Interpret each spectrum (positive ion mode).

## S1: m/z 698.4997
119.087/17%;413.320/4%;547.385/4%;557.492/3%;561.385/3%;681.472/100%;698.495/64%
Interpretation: Best ion formula, uncertain: C42H68NO7+. Observed at 6.1 min.
Assigned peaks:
119.087 = C9H11+
681.472 = C42H65O7+ loss of NH3
698.495 = C42H68NO7+ (precursor)
Ranked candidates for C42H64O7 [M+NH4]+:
CCCCCCCCCCCCCCCCCC(=O)OCC(O)C1OC(c2ccc(C)c(C)c2)OC2COC(c3ccc(C)c(C)c3)OC21 (14%)
none of these (86%)

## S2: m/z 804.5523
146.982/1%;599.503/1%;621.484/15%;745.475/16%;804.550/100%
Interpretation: C44H80NNaO8P+; most likely C44H80NO8P as [M+Na]+. No structure assigned. Observed at 6.2 min.
Assigned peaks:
745.475 = C41H71NaO8P+ loss of C3H9N
804.550 = C44H80NNaO8P+ (precursor)

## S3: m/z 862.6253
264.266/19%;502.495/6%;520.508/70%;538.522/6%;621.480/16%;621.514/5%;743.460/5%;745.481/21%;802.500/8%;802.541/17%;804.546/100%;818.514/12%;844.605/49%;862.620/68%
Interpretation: C46H88NO13+; most likely C46H87NO13 as [M+H]+. No structure assigned. Likely class: Sphingolipids. Observed at 5.9 min.
Assigned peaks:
502.495 = C34H64NO+
520.508 = C34H66NO2+
538.522 = C34H68NO3+
802.541 = C43H78O13+•
804.546 = C42H78NO13+ loss of C4H10
862.620 = C46H88NO13+ (precursor)

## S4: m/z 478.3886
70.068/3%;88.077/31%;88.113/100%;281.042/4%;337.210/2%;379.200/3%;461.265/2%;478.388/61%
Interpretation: Best ion formula, uncertain: C29H52NO4+. Observed at 6.6 min.
Assigned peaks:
88.077 = C4H10NO+
88.113 = C5H14N+
478.388 = C29H52NO4+ (precursor)

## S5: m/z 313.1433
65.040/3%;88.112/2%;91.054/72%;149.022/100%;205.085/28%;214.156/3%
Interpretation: [M+H]+ of C19H20O4; probably Benzyl butyl phthalate, CCCCOC(=O)c1ccccc1C(=O)OCc1ccccc1 or a near isomer. Observed at 6.7 min.
Assigned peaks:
91.054 = C7H7+
149.022 = C8H5O3+
205.085 = C12H13O3+
Ranked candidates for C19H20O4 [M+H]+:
Benzyl butyl phthalate, CCCCOC(=O)c1ccccc1C(=O)OCc1ccccc1 (45%)
none of these (55%)

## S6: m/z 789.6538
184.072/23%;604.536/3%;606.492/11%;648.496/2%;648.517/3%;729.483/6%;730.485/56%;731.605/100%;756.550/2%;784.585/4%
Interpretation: Best ion formula, uncertain: C44H90N2O7P+. This scan alone may not settle the call. Observed at 6.6 min.
Assigned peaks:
184.072 = C5H15NO4P+
731.605 = C41H84N2O6P+ loss of C3H6O

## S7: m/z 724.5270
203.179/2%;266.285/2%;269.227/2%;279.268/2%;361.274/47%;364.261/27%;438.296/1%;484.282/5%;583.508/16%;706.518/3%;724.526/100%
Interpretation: A weak lead: PE O-36:5, C41H74NO7P, [M+H]+. Observed at 6.6 min.
Assigned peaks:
266.285 = C18H36N+
279.268 = C19H35O+
361.274 = C23H37O3+
484.282 = C25H43NO6P+
583.508 = C39H67O3+
706.518 = C41H73NO6P+ loss of H2O
724.526 = C41H75NO7P+ (precursor)

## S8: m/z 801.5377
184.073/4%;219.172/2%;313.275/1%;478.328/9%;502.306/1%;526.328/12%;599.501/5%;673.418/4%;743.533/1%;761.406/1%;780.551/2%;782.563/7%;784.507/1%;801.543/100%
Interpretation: Likely the lipid PS 36:4 (C42H74NO10P, [M+NH4]+). Observed at 6.2 min.
Assigned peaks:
184.073 = C5H15NO4P+
478.328 = C24H49NO6P+
526.328 = C28H49NO6P+
743.533 = C40H76N2O8P+ loss of C2H2O2
784.507 = C42H75NO10P+ loss of NH3
801.543 = C42H78N2O10P+ (precursor)

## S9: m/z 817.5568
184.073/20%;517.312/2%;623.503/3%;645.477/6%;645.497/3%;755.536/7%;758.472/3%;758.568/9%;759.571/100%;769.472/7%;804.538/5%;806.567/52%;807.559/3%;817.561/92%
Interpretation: Best ion formula, uncertain: C45H80NNaO8P+. The selected precursor is its M+1 isotope peak. Observed at 6.1 min.

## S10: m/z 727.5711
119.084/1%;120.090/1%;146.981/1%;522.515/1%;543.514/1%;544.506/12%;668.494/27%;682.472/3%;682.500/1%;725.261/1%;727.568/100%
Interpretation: Precursor loses C3H9N to 668.494. Ranked ion formulas (unconfirmed): C39H81N2NaO6P+ (score 0.17, explains 84%). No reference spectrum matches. Observed at 6.1 min.

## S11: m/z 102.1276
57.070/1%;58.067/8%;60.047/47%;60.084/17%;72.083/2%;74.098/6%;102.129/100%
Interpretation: Best ion formula, uncertain: C6H16N+. Observed at 6.7 min.

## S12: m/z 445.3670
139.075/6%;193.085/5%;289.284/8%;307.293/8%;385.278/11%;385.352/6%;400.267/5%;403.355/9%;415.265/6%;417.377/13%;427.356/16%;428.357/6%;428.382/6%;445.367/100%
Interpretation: Best ion formula, uncertain: C29H49O3+. Observed at 6.6 min.

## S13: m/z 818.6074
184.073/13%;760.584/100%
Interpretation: Best ion formula, uncertain: C48H85NO7P+. This scan alone may not settle the call. Observed at 6.7 min.

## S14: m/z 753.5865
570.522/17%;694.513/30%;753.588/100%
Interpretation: Lipid SM 36:1;O2 (C41H83N2O6P, [M+Na]+); chains and positions are not fixed. Observed at 6.5 min.
Assigned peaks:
694.513 = C38H74NNaO6P+ loss of C3H9N
753.588 = C41H83N2NaO6P+ (precursor)

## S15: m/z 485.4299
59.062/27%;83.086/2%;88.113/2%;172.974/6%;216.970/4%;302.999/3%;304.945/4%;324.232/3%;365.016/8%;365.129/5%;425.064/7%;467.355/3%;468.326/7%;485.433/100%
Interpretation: Small ions: 88.113 C5H14N+, 83.086 C6H11+. No formula scored well. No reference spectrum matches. Observed at 5.7 min.

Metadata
Source: Homo sapiens
Study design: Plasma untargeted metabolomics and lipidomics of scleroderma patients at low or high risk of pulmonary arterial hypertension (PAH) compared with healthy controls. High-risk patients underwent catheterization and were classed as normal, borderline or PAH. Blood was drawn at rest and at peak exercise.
Sample metadata: method: reversed-phase LC-MS, positive mode, QTOF; material: plasma; clinical group: scleroderma, low risk of PAH; treatment: rest
Study: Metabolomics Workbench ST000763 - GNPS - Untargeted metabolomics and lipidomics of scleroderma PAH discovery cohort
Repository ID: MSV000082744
